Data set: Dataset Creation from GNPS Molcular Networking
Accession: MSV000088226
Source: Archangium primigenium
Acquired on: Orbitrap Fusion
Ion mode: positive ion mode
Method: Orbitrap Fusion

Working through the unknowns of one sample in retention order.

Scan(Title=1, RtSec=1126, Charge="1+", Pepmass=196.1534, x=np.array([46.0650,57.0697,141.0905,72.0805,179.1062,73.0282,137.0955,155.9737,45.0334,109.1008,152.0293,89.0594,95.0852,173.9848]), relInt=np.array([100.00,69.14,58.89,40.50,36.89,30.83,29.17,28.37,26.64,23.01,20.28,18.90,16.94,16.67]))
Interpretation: Ion formula probably C8H22NO4+. This spectrum alone may not be enough to confirm it.

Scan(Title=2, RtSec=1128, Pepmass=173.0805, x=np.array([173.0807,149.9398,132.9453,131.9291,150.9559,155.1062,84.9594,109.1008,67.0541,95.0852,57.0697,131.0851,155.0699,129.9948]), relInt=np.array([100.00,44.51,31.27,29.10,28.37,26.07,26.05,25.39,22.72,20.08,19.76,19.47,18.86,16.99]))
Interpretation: Ion formula probably C8H13O4+. This spectrum alone may not be enough to confirm it.

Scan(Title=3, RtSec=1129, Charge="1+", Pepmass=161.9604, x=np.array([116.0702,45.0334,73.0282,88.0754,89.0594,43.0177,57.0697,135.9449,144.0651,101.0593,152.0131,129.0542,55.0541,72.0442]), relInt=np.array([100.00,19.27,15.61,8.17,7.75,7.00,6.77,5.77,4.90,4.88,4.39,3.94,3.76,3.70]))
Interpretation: No annotation.

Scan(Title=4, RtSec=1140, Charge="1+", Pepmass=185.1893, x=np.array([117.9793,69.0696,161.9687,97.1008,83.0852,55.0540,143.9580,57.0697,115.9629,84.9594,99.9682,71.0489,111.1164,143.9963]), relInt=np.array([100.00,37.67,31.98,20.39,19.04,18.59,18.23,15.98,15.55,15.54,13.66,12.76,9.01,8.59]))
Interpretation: C12H25O+; most likely C12H24O as [M+H]+. No structure assigned. Some main peaks are unassigned, so the spectrum may be mixed.

Scan(Title=5, RtSec=1141, Pepmass=249.1476, x=np.array([226.9223,161.0957,221.0463,59.0490,249.1480,115.0750,231.1371,193.1217,101.0595,57.0697,225.8852,73.0282,144.9942,225.0427]), relInt=np.array([100.00,80.81,80.52,74.76,49.56,47.14,33.50,33.11,27.12,21.68,21.13,20.30,17.41,16.27]), ion=["","C11H13O+ (C4H8O2 lost)","","C3H7O+","C15H21O3+ (precursor)","C6H11O2+","C15H19O2+ (H2O lost)","C12H17O2+ (C3H4O lost)","C5H9O2+","C4H9+","","C3H5O2+","",""])
Interpretation: C15H21O3+; most likely C15H20O3 as [M+H]+. No structure assigned.

Scan(Title=6, RtSec=1147, Pepmass=305.2673, x=np.array([253.8800,89.0594,57.0697,111.1166,85.1008,71.0853,87.0438,230.0591,235.8692,199.1687,107.0700,227.1999,208.0022,151.0961]), relInt=np.array([100.00,75.24,60.25,43.55,42.36,40.80,29.66,23.56,21.72,21.19,20.06,17.74,17.57,16.11]), ion=["","","C4H9+","C8H15+","C6H13+","C5H11+","C4H7O2+","","","","C4H11O3+","C14H27O2+ (C3H10O2 lost)","","C6H15O4+"])
Interpretation: C17H37O4+; most likely C17H36O4 as [M+H]+. No structure assigned. Likely class: Organooxygen compounds.
Ranked candidates for C17H36O4 [M+H]+: 2-[2-(2-undecoxyethoxy)ethoxy]ethanol, CCCCCCCCCCCOCCOCCOCCO (16%) | not listed (84%)

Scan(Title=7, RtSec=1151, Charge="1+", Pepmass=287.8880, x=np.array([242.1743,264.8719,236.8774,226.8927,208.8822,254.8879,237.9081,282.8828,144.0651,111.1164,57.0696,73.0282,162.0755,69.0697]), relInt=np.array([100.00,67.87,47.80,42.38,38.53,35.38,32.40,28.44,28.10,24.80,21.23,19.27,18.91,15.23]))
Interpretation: By mass alone: 73.0282 C3H5O2+, 69.0697 C5H9+, 57.0696 C4H9+.

Scan(Title=8, RtSec=1152, Charge="1+", Pepmass=332.2783, x=np.array([89.0593,57.0697,71.0852,85.1008,227.1999,87.0437,133.0855,73.0281,176.1066,120.0804,151.0958,228.2034,59.0489,288.8390]), relInt=np.array([100.00,57.03,50.73,40.77,39.67,31.98,29.25,23.22,20.87,16.19,15.39,13.35,13.04,8.44]), ion=["","C4H9+","C5H11+","C6H13+","C14H27O2+","C4H7O2+","","C3H5O2+","","C8H10N+","C6H15O4+","","C3H7O+",""])
Interpretation: Ion formula probably C18H38NO4+. This ion alone may not settle the call.

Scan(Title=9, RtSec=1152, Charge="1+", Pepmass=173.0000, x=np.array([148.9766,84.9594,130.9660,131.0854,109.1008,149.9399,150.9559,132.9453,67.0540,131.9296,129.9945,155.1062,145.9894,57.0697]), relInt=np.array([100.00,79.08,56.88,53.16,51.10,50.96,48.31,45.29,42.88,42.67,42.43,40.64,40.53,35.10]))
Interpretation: Losses from the precursor: HCN to 145.9894, HNCO to 129.9945.

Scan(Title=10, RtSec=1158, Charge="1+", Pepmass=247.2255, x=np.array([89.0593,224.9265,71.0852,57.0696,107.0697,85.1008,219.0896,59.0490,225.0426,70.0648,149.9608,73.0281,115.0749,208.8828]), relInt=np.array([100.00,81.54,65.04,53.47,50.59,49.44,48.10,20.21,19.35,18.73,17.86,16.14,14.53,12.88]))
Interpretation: By mass alone: 107.0697 C4H11O3+, 89.0593 C4H9O2+, 85.1008 C6H13+, 71.0852 C5H11+, 59.0490 C3H7O+, 57.0696 C4H9+. Commonly read as 89.0593 (polyethylene glycol unit), though other structures fit.

Scan(Title=11, RtSec=1158, Charge="1+", Pepmass=267.1429, x=np.array([73.0281,89.0593,98.9837,133.0853,195.1220,59.0489,249.1473,87.0437,231.1369,57.0696,81.0695,207.1370,133.1005,109.1008]), relInt=np.array([100.00,54.00,27.51,23.67,16.52,9.50,8.58,7.01,6.46,5.46,5.15,4.79,4.69,4.68]), ion=["C3H5O2+","C4H9O2+","","C6H13O3+","C8H19O5+ (C3H4O2 lost)","C3H7O+","","C4H7O2+","","C4H9+","C6H9+","","C10H13+","C8H13+"])
Interpretation: C11H23O7+; most likely C11H22O7 as [M+H]+. No structure assigned.

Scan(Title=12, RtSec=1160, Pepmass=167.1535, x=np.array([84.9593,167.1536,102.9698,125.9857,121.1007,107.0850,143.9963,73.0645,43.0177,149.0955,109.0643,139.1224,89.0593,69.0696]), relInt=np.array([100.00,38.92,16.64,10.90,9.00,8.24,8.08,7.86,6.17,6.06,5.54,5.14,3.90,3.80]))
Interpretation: Ion formula probably C10H19N2+. This spectrum alone may not be enough to confirm it. Some main peaks are unassigned, so the spectrum may be mixed.

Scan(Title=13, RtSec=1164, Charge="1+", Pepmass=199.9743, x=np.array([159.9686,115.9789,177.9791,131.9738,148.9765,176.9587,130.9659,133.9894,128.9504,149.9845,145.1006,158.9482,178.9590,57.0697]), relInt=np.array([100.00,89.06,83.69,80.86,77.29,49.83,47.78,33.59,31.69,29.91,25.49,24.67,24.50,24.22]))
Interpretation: Reads as inorganic or metal-containing ion.

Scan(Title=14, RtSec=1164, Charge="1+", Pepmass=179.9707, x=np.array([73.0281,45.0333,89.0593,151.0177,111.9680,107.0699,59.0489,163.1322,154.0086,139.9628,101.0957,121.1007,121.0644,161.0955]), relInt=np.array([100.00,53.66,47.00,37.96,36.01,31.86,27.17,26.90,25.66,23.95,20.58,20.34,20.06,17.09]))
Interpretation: No annotation.

Scan(Title=15, RtSec=1164, Charge="1+", Pepmass=231.1583, x=np.array([217.1064,215.1423,145.1007,173.0804,59.0488,175.1110,205.0744,210.9497,71.0488,157.1005,159.0797,191.1423,57.0697,123.0800]), relInt=np.array([100.00,96.14,86.04,54.10,52.64,51.95,50.44,48.58,43.53,42.87,41.33,34.23,33.79,33.23]), ion=["","","C11H13+ (CH10O4 lost)","C8H13O4+ (C4H10 lost)","C3H7O+","","","","C4H7O+","","","","C4H9+","C8H11O+"])
Interpretation: Ion formula probably C12H23O4+.

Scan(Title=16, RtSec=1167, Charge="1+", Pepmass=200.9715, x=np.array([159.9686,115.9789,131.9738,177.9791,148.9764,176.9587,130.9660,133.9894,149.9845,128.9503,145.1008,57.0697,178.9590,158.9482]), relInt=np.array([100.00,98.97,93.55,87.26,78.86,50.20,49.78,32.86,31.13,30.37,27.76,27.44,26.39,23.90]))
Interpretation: Reads as inorganic or metal-containing ion.

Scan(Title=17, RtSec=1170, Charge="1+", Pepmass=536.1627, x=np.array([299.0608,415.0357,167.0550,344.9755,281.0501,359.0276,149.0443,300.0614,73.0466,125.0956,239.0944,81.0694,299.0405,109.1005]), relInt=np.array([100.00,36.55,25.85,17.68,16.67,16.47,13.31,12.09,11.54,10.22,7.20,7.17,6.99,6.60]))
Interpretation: By mass alone: 149.0443 C5H9O5+, 125.0956 C8H13O+, 109.1005 C8H13+, 81.0694 C6H9+.

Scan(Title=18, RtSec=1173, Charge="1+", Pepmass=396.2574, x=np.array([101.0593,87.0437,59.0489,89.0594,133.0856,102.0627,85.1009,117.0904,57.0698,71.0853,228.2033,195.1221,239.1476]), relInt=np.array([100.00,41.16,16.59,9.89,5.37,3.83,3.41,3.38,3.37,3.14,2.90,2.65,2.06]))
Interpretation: Tentative formulas, best first: C18H38NO8+ (score 0.88, explains 89%). The first would be C18H34O8 as [M+NH4]+. Assuming C18H38NO8+: fragments: 133.0856 C6H13O3+, 101.0593 C5H9O2+, 89.0594 C4H9O2+, 87.0437 C4H7O2+, 59.0489 C3H7O+.

Scan(Title=19, RtSec=1173, Charge="1+", Pepmass=394.3511, x=np.array([87.0437,227.1999,89.0594,74.0962,195.1221,133.0855,59.0489,57.0697,71.0853,199.1687,85.1009,349.2942,101.0593,228.2034]), relInt=np.array([100.00,97.61,52.39,39.94,39.94,35.62,34.55,24.43,21.50,19.70,16.38,12.65,10.08,9.44]), ion=["C4H7O2+","","","","C8H19O5+","","C3H7O+","C4H9+","C5H11+","C12H23O2+","C6H13+","C19H41O5+ (C2H7N lost)","C5H9O2+",""])
Interpretation: Ion formula probably C21H48NO5+.

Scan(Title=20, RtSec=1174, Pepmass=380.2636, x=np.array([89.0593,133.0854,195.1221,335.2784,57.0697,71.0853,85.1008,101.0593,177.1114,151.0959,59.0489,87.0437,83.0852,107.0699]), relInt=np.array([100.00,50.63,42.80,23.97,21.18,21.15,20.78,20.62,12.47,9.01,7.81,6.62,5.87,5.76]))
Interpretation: By mass alone: 151.0959 C6H15O4+, 133.0854 C6H13O3+, 107.0699 C4H11O3+, 101.0593 C5H9O2+, 89.0593 C4H9O2+, 87.0437 C4H7O2+, 85.1008 C6H13+, 83.0852 C6H11+, 71.0853 C5H11+, 59.0489 C3H7O+, 57.0697 C4H9+. Commonly read as 133.0854 (polyethylene glycol unit), 89.0593 (polyethylene glycol unit), though other structures fit. Tentative formulas, best first: C18H38NO7+ (score 0.20, explains 91%).

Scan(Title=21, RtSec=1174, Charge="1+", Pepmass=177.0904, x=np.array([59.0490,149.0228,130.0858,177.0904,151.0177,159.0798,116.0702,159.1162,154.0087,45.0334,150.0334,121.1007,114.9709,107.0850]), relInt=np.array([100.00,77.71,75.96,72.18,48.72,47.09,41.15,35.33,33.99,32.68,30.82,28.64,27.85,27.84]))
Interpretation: C11H13O2+; most likely C11H12O2 as [M+H]+. No structure assigned.

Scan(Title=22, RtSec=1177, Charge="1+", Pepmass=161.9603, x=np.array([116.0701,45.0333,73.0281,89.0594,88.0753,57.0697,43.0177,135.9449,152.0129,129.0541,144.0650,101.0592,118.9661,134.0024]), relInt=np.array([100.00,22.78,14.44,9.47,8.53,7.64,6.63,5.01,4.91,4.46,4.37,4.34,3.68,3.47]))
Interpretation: No confident match or formula.

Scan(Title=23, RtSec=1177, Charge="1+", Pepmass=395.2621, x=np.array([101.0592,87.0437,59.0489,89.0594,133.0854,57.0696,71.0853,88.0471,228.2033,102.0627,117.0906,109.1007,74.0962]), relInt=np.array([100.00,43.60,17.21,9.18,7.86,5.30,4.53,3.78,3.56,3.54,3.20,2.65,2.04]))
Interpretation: Tentative formulas, best first: C19H39O8+ (score 0.75, explains 83%). The first would be C19H38O8 as [M+H]+. Assuming C19H39O8+: fragment formulas: 133.0854 C6H13O3+, 101.0592 C5H9O2+, 89.0594 C4H9O2+, 87.0437 C4H7O2+, 71.0853 C5H11+, 59.0489 C3H7O+, 57.0696 C4H9+.

Scan(Title=24, RtSec=1179, Charge="1+", Pepmass=502.4231, x=np.array([59.0490,117.0906,109.1008,60.0524,118.0941,81.0696,299.0603,69.0698,119.0852,135.1165,95.0852,121.1009,57.0334,123.1168]), relInt=np.array([100.00,34.25,15.37,14.64,14.03,11.85,9.88,9.65,8.95,8.92,8.70,7.93,7.72,7.64]), ion=["C3H7O+","C6H13O2+","C8H13+","","","C6H9+","","C5H9+","C9H11+","C10H15+","C7H11+","C9H13+","C3H5O+","C9H15+"])
Interpretation: C32H56NO3+; most likely C32H52O3 as [M+NH4]+. No structure assigned.

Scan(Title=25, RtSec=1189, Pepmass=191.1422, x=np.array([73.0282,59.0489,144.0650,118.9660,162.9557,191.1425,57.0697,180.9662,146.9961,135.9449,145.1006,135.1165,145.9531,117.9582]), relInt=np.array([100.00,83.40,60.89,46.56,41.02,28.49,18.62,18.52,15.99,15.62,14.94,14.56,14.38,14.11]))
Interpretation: Ion formula probably C13H19O+. Some main peaks are unassigned, so the spectrum may be mixed.

Scan(Title=26, RtSec=1190, Charge="1+", Pepmass=422.3822, x=np.array([227.2000,195.1221,87.0437,89.0593,133.0854,57.0697,74.0961,71.0852,69.0696,85.1009,59.0490,109.1008,119.0851,81.0696]), relInt=np.array([100.00,63.18,54.44,52.78,44.82,43.09,39.04,37.50,24.27,22.42,20.06,20.06,20.03,18.47]), ion=["C14H27O2+","C8H19O5+","C4H7O2+","","","C4H9+","","C5H11+","C5H9+","C6H13+","C3H7O+","C8H13+","C9H11+","C6H9+"])
Interpretation: Ion formula probably C23H52NO5+.

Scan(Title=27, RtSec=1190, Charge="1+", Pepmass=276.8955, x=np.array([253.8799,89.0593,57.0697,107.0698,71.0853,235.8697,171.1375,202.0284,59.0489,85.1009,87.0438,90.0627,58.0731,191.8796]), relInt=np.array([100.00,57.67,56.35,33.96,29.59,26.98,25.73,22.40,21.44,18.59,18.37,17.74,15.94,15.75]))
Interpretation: By mass alone: 71.0853 C5H11+, 59.0489 C3H7O+, 57.0697 C4H9+.

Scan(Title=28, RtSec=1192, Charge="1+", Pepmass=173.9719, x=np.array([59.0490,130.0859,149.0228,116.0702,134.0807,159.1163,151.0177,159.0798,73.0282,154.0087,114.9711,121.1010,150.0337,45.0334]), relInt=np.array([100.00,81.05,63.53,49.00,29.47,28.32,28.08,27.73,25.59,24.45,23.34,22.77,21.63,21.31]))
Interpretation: Not annotated.

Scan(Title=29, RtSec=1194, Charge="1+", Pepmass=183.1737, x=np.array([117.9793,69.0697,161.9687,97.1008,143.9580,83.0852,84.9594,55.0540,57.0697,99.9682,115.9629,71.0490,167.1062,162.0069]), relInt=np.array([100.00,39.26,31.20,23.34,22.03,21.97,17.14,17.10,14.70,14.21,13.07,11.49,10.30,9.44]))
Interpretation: Ion formula probably C12H23O+. Some main peaks are unassigned, so the spectrum may be mixed.
